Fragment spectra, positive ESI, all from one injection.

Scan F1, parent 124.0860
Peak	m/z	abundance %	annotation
1	83.060	12	C4H7N2+ loss of C2H3N
2	95.056	2
3	124.085	100	C6H10N3+ precursor
Assignment: Ion formula C6H10N3+; adduct and structure open. Likely class: Diazines. A better scan would help confirm this. Estimated probability 0.98. Eluted at 7.1 min.

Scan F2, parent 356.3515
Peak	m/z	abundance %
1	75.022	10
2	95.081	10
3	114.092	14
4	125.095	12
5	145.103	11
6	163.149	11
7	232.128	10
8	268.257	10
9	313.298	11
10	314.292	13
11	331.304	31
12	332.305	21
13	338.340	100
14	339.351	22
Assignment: Ion formula C22H46NO2+; adduct and structure open. Eluted at 7.1 min.

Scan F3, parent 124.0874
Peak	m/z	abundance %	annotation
1	83.062	3
2	84.056	9	C3H6N3+ loss of C3H4
3	107.058	3
4	124.086	100	C6H10N3+ precursor
Assignment: Ion formula probably C6H10N3+. Estimated probability 0.54. Eluted at 7.1 min.

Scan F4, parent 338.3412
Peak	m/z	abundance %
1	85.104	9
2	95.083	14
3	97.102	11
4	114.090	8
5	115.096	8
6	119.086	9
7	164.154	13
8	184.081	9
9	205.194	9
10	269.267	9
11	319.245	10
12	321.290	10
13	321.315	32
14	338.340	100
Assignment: Ion formula C22H44NO+; adduct and structure open. Eluted at 7.2 min.

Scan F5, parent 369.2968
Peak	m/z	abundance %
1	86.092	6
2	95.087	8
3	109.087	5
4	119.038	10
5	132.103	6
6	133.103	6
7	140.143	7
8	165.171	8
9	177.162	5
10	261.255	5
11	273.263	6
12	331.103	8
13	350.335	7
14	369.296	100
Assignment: Ion formula probably C22H41O4+. A better scan would help confirm this. Eluted at 7.2 min.

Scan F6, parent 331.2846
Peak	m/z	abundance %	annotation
1	81.068	10	C6H9+
2	85.099	11
3	95.089	19
4	119.083	15
5	123.115	16
6	137.133	15
7	230.061	11
8	239.237	83	C16H31O+ loss of C3H8O3
9	312.020	14
10	313.240	17
11	313.270	100	C19H37O3+ loss of H2O
12	314.280	14
13	329.327	10
14	329.357	13
Assignment: Ion C19H39O4+, likely [M+H]+ of C19H38O4; structure open. Likely class: Glycerolipids. Estimated probability 0.88. Eluted at 7.2 min.

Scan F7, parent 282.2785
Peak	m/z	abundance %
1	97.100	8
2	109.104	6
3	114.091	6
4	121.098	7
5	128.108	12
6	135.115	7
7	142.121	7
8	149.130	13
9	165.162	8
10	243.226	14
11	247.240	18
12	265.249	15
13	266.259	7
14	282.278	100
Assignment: Ion formula C18H36NO+; adduct and structure open. Eluted at 7.2 min.

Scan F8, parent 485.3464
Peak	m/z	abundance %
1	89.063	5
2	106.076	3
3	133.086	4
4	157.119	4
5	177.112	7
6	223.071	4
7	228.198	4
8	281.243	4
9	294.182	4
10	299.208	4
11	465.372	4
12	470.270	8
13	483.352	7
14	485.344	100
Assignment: Ion formula probably C27H49O7+. This spectrum alone may not be enough to confirm it. Eluted at 7.3 min.

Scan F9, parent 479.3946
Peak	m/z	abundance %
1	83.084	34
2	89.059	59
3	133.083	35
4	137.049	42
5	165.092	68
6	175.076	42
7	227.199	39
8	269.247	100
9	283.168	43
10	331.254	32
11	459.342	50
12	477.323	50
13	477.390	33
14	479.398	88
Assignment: Small ions: 89.059 C4H9O2+, 83.084 C6H11+. No confident formula. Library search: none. Eluted at 7.3 min.

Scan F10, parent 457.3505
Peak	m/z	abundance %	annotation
1	81.069	2	C6H9+
2	123.118	1
3	133.091	2
4	177.113	2
5	179.105	1	C11H15O2+
6	191.118	2
7	231.131	2
8	275.253	1
9	307.261	23	C20H35O2+ loss of C6H14O4
10	308.261	4
11	395.299	1
12	397.694	1
13	441.328	1
14	457.350	100	C26H49O6+ precursor
Assignment: Ion formula probably C26H49O6+. A better scan would help confirm this. Estimated probability 0.81. Eluted at 7.3 min.

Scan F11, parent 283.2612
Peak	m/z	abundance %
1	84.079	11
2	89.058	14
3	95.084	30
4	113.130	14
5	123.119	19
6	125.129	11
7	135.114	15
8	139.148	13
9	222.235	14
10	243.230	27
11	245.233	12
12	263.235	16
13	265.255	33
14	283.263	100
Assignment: Small ions: 139.148 C10H19+. No confident formula. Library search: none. Eluted at 7.3 min.

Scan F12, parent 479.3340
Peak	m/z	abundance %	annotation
1	87.042	4
2	89.058	17
3	95.086	7	C7H11+
4	133.085	24
5	155.099	3
6	165.092	4
7	177.113	13
8	221.140	8
9	245.754	3
10	280.259	3
11	283.262	100	C18H35O2+ loss of C10H12O4
12	284.263	15
13	318.200	4
14	479.337	68	C28H47O6+ precursor
Assignment: Ion formula probably C28H47O6+. A better scan would help confirm this. Estimated probability 0.69. Eluted at 7.3 min.

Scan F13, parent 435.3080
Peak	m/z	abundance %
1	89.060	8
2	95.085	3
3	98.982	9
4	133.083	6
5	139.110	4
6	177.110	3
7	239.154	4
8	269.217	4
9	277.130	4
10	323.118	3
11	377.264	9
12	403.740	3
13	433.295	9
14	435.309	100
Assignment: Small ions: 95.085 C7H11+, 89.060 C4H9O2+. No confident formula. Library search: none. Eluted at 7.3 min.

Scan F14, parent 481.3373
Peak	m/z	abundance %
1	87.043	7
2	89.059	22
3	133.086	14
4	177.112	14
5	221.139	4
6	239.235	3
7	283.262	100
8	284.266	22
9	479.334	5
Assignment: Small ions: 133.086 C6H13O3+, 89.059 C4H9O2+, 87.043 C4H7O2+. Ranked ion formulas (unconfirmed): C25H45N4O5+ 0.08. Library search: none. Eluted at 7.4 min.

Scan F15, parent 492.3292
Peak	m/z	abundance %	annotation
1	83.085	3
2	89.058	11
3	133.086	7
4	144.076	4
5	166.089	8
6	177.112	6
7	188.103	4
8	239.235	8	C16H31O+
9	255.230	6	C16H31O2+
10	283.263	100	C18H35O2+
11	284.266	19
12	285.263	4
13	489.291	2
14	490.392	10
Assignment: Ion formula probably C28H46NO6+. A better scan would help confirm this. Estimated probability 0.84. Eluted at 7.4 min.

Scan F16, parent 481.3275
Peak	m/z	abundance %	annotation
1	89.059	23
2	95.085	2
3	109.101	2
4	133.086	18
5	155.097	3
6	177.110	13
7	221.137	3
8	239.233	4
9	265.161	3
10	283.262	100	C18H35O2+ loss of C11H11NaO2
11	284.266	24
12	285.269	3
Assignment: Ion formula probably C29H46NaO4+. Another ion of the same compound would help confirm this. Estimated probability 0.72. Eluted at 7.4 min.

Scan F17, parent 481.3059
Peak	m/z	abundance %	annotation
1	87.045	1
2	89.059	5
3	133.085	6
4	137.133	1
5	177.111	2
6	221.138	1
7	239.233	2
8	256.238	1
9	283.263	32	C18H35O2+ loss of C11H11KO
10	284.267	7
11	285.269	1
12	478.798	1
13	479.336	2
14	481.307	100	C29H46KO3+ precursor
Assignment: Ion formula probably C29H46KO3+. Another ion of the same compound would help confirm this. Estimated probability 0.58. Eluted at 7.4 min.

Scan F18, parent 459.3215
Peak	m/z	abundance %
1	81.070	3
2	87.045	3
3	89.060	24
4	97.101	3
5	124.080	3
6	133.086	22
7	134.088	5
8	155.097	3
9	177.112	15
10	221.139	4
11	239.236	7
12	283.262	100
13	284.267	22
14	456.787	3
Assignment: Small ions: 133.086 C6H13O3+, 89.060 C4H9O2+. No confident formula. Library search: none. Eluted at 7.4 min.

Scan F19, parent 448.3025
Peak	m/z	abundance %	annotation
1	89.060	5
2	95.088	4
3	133.084	7
4	136.076	3
5	177.108	4
6	182.082	6
7	239.238	16
8	240.236	7
9	255.231	11	C16H31O2+ loss of C10H11NO3
10	283.262	100	C18H35O2+ loss of C8H7NO3
11	284.266	23
12	307.717	5
13	329.205	3
14	333.192	3
Assignment: Ion formula C26H42NO5+; adduct and structure open. A better scan would help confirm this. Estimated probability 0.91. Eluted at 7.4 min.

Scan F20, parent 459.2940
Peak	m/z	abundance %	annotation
1	80.052	3
2	89.060	23
3	133.085	24
4	137.132	5	C10H17+
5	159.117	4	C12H15+
6	177.108	12
7	239.240	7
8	283.261	71	C18H35O2+ loss of C10H5N2Na
9	284.268	10
10	285.269	4
11	353.207	4
12	456.291	6
13	457.384	5
14	459.293	100	C28H40N2NaO2+ precursor
Assignment: Ion formula probably C28H40N2NaO2+. Another ion of the same compound would help confirm this. Estimated probability 0.63. Eluted at 7.4 min.

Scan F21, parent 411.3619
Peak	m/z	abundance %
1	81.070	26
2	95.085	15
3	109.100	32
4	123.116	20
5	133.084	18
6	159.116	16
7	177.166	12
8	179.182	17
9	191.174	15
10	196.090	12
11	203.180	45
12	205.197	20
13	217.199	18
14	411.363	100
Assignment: Ion formula C29H47O+; adduct and structure open. Eluted at 7.4 min.

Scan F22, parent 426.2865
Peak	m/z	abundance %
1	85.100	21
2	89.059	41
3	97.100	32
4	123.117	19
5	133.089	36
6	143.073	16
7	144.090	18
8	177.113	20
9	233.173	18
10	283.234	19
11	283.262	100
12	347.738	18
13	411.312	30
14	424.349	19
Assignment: Small ions: 123.117 C9H15+, 97.100 C7H13+, 89.059 C4H9O2+, 85.100 C6H13+. No confident formula. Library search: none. Eluted at 7.4 min.

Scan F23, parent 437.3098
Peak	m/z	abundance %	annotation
1	87.042	8
2	89.058	42	C4H9O2+
3	98.986	39
4	131.072	11
5	133.084	20
6	161.069	9
7	171.136	16	C10H19O2+
8	177.113	20
9	239.236	15	C16H31O+ loss of C6H14O7
10	283.263	100	C18H35O2+ loss of C4H10O6
11	284.263	17
12	418.330	11
13	434.769	12
14	435.343	9
Assignment: Ion formula probably C22H45O8+. A better scan would help confirm this. Estimated probability 0.80. Eluted at 7.4 min.

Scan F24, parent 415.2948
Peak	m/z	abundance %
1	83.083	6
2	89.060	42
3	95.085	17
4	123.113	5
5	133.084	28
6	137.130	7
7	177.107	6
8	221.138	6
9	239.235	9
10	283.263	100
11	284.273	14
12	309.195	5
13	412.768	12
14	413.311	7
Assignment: Small ions: 95.085 C7H11+, 89.060 C4H9O2+. No confident formula. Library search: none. Eluted at 7.4 min.

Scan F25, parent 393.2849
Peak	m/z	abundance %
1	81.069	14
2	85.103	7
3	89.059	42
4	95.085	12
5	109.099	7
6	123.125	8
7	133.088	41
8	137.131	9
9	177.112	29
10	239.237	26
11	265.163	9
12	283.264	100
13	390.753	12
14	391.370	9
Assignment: Small ions: 137.131 C10H17+, 95.085 C7H11+, 89.059 C4H9O2+. No confident formula. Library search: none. Eluted at 7.4 min.

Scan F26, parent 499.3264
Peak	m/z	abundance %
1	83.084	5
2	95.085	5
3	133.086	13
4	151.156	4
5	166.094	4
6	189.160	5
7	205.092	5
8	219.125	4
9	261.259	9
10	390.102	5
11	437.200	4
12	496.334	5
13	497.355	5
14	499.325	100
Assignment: Small ions: 95.085 C7H11+. No confident formula. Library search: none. Eluted at 7.4 min.

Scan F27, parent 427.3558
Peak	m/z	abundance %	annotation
1	97.066	10
2	165.089	100	C10H13O2+
3	185.128	10
4	203.103	10
5	205.120	10	C13H17O2+
6	219.136	15	C14H19O2+
7	275.209	10
8	283.259	9
9	301.217	11	C20H29O2+ loss of C9H18
10	317.256	22
11	322.307	26
12	345.277	13	C23H37O2+ loss of C6H10
13	399.325	15	C27H43O2+ loss of C2H4
14	425.313	10
Assignment: Ion formula probably C29H47O2+. Estimated probability 0.83. Eluted at 7.5 min.
Possible structures for C29H46O2 [M+H]+ (probability): CC(C)=CCCC(C)=CCCC(C)CCCC1(C)CCc2c(C)c(O)c(C)c(C)c2O1, p=10%; other, p=90%

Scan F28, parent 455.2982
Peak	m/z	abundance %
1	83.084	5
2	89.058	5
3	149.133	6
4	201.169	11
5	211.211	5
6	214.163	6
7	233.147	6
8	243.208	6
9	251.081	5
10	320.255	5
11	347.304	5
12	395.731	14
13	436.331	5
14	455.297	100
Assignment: Small ions: 89.058 C4H9O2+, 83.084 C6H11+. No confident formula. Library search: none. Eluted at 7.5 min.

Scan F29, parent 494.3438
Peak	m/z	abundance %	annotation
1	81.068	11	C6H9+
2	89.059	35
3	111.117	7	C8H15+
4	133.087	69
5	147.123	8
6	175.096	8	C8H15O4+
7	177.111	31
8	221.137	15
9	255.235	32
10	256.226	12	C15H30NO2+
11	269.211	9	C16H29O3+
12	309.278	100	C20H37O2+ loss of C8H11NO4
13	310.285	35
14	473.386	9
Assignment: Ion formula probably C28H48NO6+. A better scan would help confirm this. Estimated probability 0.72. Eluted at 7.5 min.

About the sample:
Organism: Homo sapiens
Acquired on: maXis impact HD
This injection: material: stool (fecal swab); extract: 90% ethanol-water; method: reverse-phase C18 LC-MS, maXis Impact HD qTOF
Dataset: American Gut Phase 1 - Metabolomics
